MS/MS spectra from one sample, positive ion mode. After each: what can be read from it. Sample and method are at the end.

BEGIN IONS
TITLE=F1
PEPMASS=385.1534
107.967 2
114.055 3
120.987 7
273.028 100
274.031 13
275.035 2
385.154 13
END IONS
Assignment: Likely 2-Ethylhexyl diphenyl phosphate, CCCCC(CC)COP(=O)(Oc1ccccc1)Oc1ccccc1 (C20H27O4P, [M+Na]+). Class: Organic phosphoric acids and derivatives. A better scan would help confirm this. Confidence 0.79. tR 8.1 min.
Chance of each structure for C20H27O4P [M+Na]+: 2-Ethylhexyl diphenyl phosphate, CCCCC(CC)COP(=O)(Oc1ccccc1)Oc1ccccc1, p=79% | not listed, p=21%
Peaks: m/z 273.028 C12H11NaO4P+ | m/z 385.154 C20H27NaO4P+ (precursor)

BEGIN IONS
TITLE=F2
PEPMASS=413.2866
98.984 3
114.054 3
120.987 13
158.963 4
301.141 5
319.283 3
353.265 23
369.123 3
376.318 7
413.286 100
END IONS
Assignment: Losses from the precursor: C2H4O2 to 353.265. Small ions: 114.054 C5H8NO2+. tR 8.5 min.

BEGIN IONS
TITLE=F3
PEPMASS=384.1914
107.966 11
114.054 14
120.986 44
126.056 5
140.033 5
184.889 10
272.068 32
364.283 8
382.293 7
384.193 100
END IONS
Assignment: Small ions: 114.054 C5H8NO2+. tR 8.6 min.

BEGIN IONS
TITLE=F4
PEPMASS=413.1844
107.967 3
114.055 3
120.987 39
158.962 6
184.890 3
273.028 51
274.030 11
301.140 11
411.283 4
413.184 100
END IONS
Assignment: Best ion formula, uncertain: C22H31NaO4P+. A better scan would help confirm this. tR 8.8 min.

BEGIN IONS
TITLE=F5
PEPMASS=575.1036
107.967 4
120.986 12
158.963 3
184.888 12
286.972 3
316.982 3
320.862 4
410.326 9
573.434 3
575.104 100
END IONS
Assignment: Likely inorganic or metal-containing ion. Confidence 0.65. tR 9.0 min.

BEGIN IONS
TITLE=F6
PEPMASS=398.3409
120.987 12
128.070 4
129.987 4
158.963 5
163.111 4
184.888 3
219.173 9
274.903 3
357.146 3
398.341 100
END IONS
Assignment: Best ion formula, uncertain: C27H44NO+. A better scan would help confirm this. tR 9.3 min.

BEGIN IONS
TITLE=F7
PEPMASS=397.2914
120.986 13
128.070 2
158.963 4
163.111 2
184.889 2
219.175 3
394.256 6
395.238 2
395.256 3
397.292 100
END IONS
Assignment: Small ions: 163.111 C11H15O+, 128.070 C6H10NO2+. tR 9.4 min.

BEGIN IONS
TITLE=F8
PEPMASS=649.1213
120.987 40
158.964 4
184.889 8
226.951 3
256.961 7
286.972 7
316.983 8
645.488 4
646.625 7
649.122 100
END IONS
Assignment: Likely inorganic or metal-containing ion. Confidence 0.80. tR 9.8 min.

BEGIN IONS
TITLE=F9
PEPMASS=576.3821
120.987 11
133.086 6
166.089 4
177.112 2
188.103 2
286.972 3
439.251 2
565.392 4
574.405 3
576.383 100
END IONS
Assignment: Small ions: 133.086 C6H13O3+. Commonly read as 133.086 (polyethylene glycol unit), though other structures fit. tR 10.2 min.

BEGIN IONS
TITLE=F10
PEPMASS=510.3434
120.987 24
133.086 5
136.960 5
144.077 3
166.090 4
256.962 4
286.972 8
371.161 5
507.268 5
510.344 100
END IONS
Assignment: Small ions: 144.077 C5H10N3O2+, 133.086 C6H13O3+. Commonly read as 133.086 (polyethylene glycol unit), though other structures fit. tR 10.3 min.

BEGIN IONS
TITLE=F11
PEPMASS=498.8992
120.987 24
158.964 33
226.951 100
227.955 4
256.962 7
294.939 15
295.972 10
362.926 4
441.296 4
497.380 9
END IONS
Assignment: Likely inorganic or metal-containing ion. Confidence 0.80. tR 10.4 min.

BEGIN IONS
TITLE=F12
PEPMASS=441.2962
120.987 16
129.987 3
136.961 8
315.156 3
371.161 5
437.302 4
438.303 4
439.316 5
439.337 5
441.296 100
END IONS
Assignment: Composition C26H42NaO4+; not identified further. A better scan would help confirm this. tR 10.4 min.

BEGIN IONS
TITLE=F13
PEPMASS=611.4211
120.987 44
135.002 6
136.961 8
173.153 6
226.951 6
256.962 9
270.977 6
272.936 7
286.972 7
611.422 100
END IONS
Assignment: Small ions: 173.153 C10H21O2+. tR 10.7 min.

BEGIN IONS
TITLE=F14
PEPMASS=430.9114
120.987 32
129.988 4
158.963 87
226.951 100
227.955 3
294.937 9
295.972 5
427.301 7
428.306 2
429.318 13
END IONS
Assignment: Likely inorganic or metal-containing ion. Confidence 0.80. tR 10.8 min.

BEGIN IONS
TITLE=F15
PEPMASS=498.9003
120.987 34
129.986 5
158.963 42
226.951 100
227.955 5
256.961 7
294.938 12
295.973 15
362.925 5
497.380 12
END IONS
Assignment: Likely inorganic or metal-containing ion. Confidence 0.80. tR 10.8 min.

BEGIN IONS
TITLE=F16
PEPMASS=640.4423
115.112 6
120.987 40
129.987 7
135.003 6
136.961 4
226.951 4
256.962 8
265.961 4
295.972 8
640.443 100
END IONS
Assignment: Small ions: 115.112 C7H15O+. tR 10.9 min.

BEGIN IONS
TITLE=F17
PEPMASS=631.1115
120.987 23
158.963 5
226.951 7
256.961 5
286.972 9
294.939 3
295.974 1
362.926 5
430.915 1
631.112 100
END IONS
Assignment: Likely inorganic or metal-containing ion. Confidence 0.80. tR 11.0 min.

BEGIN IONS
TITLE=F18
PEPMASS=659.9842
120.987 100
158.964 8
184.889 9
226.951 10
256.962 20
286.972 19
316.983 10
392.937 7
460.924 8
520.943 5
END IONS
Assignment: Likely inorganic or metal-containing ion. Confidence 0.80. tR 11.2 min.

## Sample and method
Source given for the study: culture-fungus
Acquired on: maXis
Study design: A deep-sea marine fungus from Antarctic trench sediment was grown on rice medium and extracted with methanol. The extract was separated by vacuum liquid chromatography into fractions, which were analysed by LC-MS.
Method: maXis QTOF LC-MS
Material: fungal culture extract on rice medium
Medium: rice
Data set: Deep Sea Marine Fungus VLC Fractions
Tags: Fungus, Marine, Solid media, Extracts
